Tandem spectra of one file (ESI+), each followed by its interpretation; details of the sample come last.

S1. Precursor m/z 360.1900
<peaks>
263.1393,100 "C14H19N2O3+ (loss of C5H7NO)"
360.1924,60 "precursor"
98.0601,11 "C5H8NO+"
126.0548,9 "C6H8NO2+"
195.1131,7 "C10H15N2O2+"
120.0810,6 "C8H10N+"
217.1340,5 "C13H17N2O+"
166.0865,4 "C9H12NO2+"
86.0966,4
245.1282,2
116.0708,2
229.1541,2
233.1154,2
167.1182,2
130.0652,1
200.0245,1
</peaks>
Tentatively Pro-Pro-Phe, O=C(O)C(Cc1ccccc1)NC(=O)C1CCCN1C(=O)C1CCCN1 or a related isomer (C19H25N3O4, [M+H]+). RT 3.0 min.
Candidates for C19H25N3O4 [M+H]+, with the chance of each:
- Pro-Pro-Phe, O=C(O)C(Cc1ccccc1)NC(=O)C1CCCN1C(=O)C1CCCN1 (56%)
- Pro-Phe-Pro, O=C(NC(Cc1ccccc1)C(=O)N1CCCC1C(=O)O)C1CCCN1 (9%)
- none of these (35%)

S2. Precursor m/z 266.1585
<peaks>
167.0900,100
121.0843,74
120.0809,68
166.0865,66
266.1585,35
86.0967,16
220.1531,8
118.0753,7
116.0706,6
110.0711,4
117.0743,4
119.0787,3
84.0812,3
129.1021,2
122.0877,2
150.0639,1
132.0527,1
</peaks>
By mass alone: 120.0809 C8H10N+, 116.0706 C5H10NO2+, 86.0967 C5H12N+. Often a marker: 120.0809 (phenylalanine immonium), 86.0967 (leucine or isoleucine immonium); isomers are possible. RT 1.7 min.

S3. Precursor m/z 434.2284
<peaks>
391.1858,100 "C16H33NaO7P+ (loss of C2H5N)"
271.2269,39 "C16H31O3+"
373.1762,25 "C16H31NaO6P+ (loss of C2H7NO)"
434.2289,17 "precursor"
120.9662,10
195.0036,6 "C3H9NaO6P+"
176.9925,4 "C3H7NaO5P+"
311.2200,2
97.1012,2
164.0080,2
145.9988,2
123.1162,1
407.9127,1
</peaks>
Likely the lipid LPE 13:0 (C18H38NO7P, [M+Na]+). RT 4.5 min.

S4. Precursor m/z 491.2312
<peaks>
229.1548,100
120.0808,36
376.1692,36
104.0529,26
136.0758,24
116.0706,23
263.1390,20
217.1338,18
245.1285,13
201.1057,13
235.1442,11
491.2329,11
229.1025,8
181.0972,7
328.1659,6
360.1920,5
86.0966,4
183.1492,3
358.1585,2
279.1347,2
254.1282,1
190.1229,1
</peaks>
By mass alone: 136.0758 C8H10NO+, 120.0808 C8H10N+, 116.0706 C5H10NO2+. Often a marker: 136.0758 (tyrosine immonium), 120.0808 (phenylalanine immonium); isomers are possible. RT 2.6 min.

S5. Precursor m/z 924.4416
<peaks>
924.4453,100 "precursor"
462.2324,46
575.3180,43
349.1483,21
365.1802,18
319.1743,14
811.3555,13 "C39H51N6O13+"
348.1538,11
347.1697,10
252.0953,5
155.0423,4
372.1143,3
300.1322,3
229.1554,3 "C11H21N2O3+"
235.0690,3
515.1472,2
120.0810,2 "C8H10N+"
139.0918,2
</peaks>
Ion C42H63N9NaO13+, likely [M+Na]+ of C42H63N9O13; structure open. RT 2.7 min.

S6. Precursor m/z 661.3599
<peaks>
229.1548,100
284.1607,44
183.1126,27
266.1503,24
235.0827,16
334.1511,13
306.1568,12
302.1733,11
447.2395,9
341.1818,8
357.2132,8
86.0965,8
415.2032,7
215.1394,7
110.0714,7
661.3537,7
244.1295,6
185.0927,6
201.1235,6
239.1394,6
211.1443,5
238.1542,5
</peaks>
By mass alone: 110.0714 C5H8N3+, 86.0965 C5H12N+. RT 2.5 min.

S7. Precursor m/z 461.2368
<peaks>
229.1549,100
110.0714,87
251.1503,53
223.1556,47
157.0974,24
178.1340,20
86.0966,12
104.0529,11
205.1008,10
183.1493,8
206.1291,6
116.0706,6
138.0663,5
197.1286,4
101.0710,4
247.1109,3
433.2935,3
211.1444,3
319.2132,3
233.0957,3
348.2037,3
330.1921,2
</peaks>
By mass alone: 157.0974 C7H13N2O2+, 138.0663 C6H8N3O+, 116.0706 C5H10NO2+, 110.0714 C5H8N3+, 86.0966 C5H12N+. Often a marker: 110.0714 (histidine immonium); isomers are possible. Ranked ion formulas (unconfirmed): C18H33N6O8+ 0.13. RT 2.2 min.

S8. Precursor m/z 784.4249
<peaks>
344.1822,100
197.1288,80 "C10H17N2O2+"
227.1031,56
217.1344,47 "C13H17N2O+"
199.1084,47 "C9H15N2O3+"
169.1334,46 "C9H17N2O+"
588.3037,25 "C29H42N5O8+"
245.1296,20 "C14H17N2O2+"
183.1492,20 "C10H19N2O+"
294.1815,19 "C15H24N3O3+"
229.1187,19 "C10H17N2O4+"
86.0967,18 "C5H12N+"
98.0963,16 "C6H12N+"
211.1436,15 "C11H19N2O2+"
141.1388,8 "C8H17N2+"
229.1547,7 "C11H21N2O3+"
120.0813,7 "C8H10N+"
184.0740,7
413.2549,6
316.1454,4
471.2234,4
441.2525,4
</peaks>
Ion C39H58N7O10+, likely [M+H]+ of C39H57N7O10; structure open. Class: Carboxylic acids and derivatives. RT 3.1 min.

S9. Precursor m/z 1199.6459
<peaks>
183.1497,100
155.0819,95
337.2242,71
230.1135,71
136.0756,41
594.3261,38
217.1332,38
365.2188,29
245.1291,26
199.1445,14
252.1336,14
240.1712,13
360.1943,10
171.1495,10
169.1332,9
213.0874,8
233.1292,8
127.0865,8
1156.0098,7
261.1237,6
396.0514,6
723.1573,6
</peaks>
By mass alone: 171.1495 C9H19N2O+, 155.0819 C7H11N2O2+, 127.0865 C6H11N2O+. RT 3.0 min.

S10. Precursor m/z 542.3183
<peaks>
86.0966,100 "C5H12N+"
185.1650,91 "C10H21N2O+"
213.1599,65 "C11H21N2O2+"
102.0551,17 "C4H8NO2+"
132.1020,17 "C6H14NO2+"
201.1234,16 "C9H17N2O3+"
215.1397,14 "C10H19N2O3+"
181.0609,10 "C8H9N2O3+"
342.2024,9 "C16H28N3O5+"
84.0446,9 "C4H6NO+"
314.2068,8 "C15H28N3O4+"
229.1185,8 "C10H17N2O4+"
330.1666,8 "C14H24N3O6+"
155.1177,7 "C8H15N2O+"
187.1445,6 "C9H19N2O2+"
312.1560,6 "C14H22N3O5+"
199.0721,6 "C8H11N2O4+"
229.1543,6 "C11H21N2O3+"
298.1395,4 "C13H20N3O5+"
116.0707,4 "C5H10NO2+"
411.2245,2
227.1199,2
</peaks>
Ion formula probably C25H44N5O8+. RT 2.7 min.

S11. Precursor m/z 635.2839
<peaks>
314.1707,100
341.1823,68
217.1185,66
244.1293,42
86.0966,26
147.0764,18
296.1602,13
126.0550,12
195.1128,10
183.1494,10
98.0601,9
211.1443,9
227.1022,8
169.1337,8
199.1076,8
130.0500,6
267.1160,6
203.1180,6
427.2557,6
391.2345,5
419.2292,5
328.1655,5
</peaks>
By mass alone: 169.1337 C9H17N2O+, 147.0764 C5H11N2O3+, 130.0500 C5H8NO3+, 126.0550 C6H8NO2+, 98.0601 C5H8NO+, 86.0966 C5H12N+. Often a marker: 86.0966 (leucine or isoleucine immonium); isomers are possible. RT 2.2 min.

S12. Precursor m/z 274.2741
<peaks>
274.2742,100 "precursor"
92.0707,32 "C3H10NO2+"
256.2275,27
256.2628,7 "C16H34NO+ (loss of H2O)"
88.0758,7 "C4H10NO+"
106.0866,6 "C4H12NO2+"
109.1014,2 "C8H13+"
95.0856,1 "C7H11+"
232.9270,1
91.9087,1
102.0913,1
210.2060,1
134.1122,1
</peaks>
Ion formula C16H36NO2+; adduct and structure open. RT 4.6 min.
Candidates, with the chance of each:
- Palmitic acid, CCCCCCCCCCCCCCCC(=O)O as [M+NH4]+ (30%)
- Lauryldiethanolamine, CCCCCCCCCCCCN(CCO)CCO as [M+H]+ (12%)
- none of these (58%)

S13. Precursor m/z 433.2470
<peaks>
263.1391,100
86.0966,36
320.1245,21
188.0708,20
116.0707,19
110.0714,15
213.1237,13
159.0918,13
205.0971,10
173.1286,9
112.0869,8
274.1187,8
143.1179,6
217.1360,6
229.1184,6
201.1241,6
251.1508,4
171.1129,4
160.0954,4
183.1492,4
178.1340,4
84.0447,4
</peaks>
By mass alone: 173.1286 C8H17N2O2+, 159.0918 C10H11N2+, 143.1179 C7H15N2O+, 116.0707 C5H10NO2+, 112.0869 C5H10N3+, 110.0714 C5H8N3+, 86.0966 C5H12N+. Often a marker: 86.0966 (leucine or isoleucine immonium); isomers are possible. RT 2.3 min.

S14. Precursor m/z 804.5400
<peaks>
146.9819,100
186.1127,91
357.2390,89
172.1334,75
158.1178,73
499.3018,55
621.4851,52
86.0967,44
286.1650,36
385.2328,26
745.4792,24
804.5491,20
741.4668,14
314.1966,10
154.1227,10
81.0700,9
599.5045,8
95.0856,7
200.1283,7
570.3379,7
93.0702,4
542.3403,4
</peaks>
By mass alone: 172.1334 C9H18NO2+, 158.1178 C8H16NO2+, 154.1227 C9H16NO+, 95.0856 C7H11+, 86.0967 C5H12N+, 81.0700 C6H9+. RT 5.2 min.

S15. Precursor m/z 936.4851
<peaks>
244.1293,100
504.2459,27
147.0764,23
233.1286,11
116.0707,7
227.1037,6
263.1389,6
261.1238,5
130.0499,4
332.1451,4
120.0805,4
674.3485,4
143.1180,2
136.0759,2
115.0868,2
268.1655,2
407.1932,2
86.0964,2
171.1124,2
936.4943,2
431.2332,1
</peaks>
By mass alone: 147.0764 C5H11N2O3+, 116.0707 C5H10NO2+. RT 1.9 min.

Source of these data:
Organism: Bacillus cereus
Instrument: Q Exactive
Preparation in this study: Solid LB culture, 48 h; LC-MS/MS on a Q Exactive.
Time: 48 h
Medium: LB agar
Strain: AH187
Genotype: wild type
Study: Baccereus
